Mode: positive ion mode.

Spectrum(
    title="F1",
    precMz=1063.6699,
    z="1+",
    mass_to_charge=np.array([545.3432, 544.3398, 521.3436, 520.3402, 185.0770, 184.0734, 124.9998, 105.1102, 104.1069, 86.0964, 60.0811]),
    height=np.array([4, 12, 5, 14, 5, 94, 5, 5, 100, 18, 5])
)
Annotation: Low-mass fragments fit 104.1069 C5H14NO+, 86.0964 C5H12N+. Retention 302 s.

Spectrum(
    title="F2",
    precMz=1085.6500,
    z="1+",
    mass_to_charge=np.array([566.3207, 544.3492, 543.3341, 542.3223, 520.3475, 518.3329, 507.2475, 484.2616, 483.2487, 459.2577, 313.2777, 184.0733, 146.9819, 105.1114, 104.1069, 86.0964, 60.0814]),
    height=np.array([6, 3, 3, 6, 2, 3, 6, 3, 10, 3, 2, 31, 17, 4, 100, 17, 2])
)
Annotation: Tentative composition C54H100N2NaO14P2+. Estimated probability 0.64. Retention 304 s.
Peak assignments: 86.0964 = C5H12N+; 104.1069 = C5H14NO+; 146.9819 = C2H5NaO4P+

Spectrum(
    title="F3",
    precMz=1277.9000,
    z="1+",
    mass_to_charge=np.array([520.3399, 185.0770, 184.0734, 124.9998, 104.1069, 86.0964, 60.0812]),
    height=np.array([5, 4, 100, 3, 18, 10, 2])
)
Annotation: Low-mass fragments fit 104.1069 C5H14NO+, 86.0964 C5H12N+. Retention 303 s.

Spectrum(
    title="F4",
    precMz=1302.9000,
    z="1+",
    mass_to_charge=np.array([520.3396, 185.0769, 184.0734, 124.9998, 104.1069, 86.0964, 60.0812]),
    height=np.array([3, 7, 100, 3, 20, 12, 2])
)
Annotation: Low-mass fragments fit 104.1069 C5H14NO+, 86.0964 C5H12N+. Retention 303 s.

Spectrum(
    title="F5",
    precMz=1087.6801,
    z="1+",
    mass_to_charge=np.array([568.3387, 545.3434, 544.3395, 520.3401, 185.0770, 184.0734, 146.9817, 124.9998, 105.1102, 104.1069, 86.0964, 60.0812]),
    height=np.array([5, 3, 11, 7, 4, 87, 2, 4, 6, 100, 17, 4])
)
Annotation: Low-mass fragments fit 104.1069 C5H14NO+, 86.0964 C5H12N+. Retention 302 s.

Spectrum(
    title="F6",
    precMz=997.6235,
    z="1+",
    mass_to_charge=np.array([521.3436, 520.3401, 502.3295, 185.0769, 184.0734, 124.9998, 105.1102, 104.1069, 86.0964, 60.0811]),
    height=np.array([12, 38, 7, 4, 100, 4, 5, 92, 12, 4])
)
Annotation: Low-mass fragments fit 104.1069 C5H14NO+, 86.0964 C5H12N+. Retention 302 s.

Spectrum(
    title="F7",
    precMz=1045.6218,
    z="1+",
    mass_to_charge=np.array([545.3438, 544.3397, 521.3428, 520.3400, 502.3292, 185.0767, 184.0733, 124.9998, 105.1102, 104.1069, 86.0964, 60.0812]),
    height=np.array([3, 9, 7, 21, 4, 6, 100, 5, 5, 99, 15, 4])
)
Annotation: Low-mass fragments fit 104.1069 C5H14NO+, 86.0964 C5H12N+. Retention 302 s.

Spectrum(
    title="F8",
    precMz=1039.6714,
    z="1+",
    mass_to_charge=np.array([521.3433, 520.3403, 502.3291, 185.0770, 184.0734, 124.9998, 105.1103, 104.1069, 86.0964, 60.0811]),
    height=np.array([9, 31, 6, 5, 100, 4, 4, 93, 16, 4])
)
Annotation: Tentative composition C52H101N2O14P2+. Likely class: Glycerophospholipids. Estimated probability 0.84. Retention 302 s.
Peak assignments: 60.0811 = C3H10N+; 86.0964 = C5H12N+; 104.1069 = C5H14NO+; 124.9998 = C2H6O4P+; 184.0734 = C5H15NO4P+

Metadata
Species: Homo sapiens
Instrument: Q Exactive
Preparation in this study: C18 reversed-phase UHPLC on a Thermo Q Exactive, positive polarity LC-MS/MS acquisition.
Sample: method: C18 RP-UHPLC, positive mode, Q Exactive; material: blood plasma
Study: ONR HumanStudy
MassIVE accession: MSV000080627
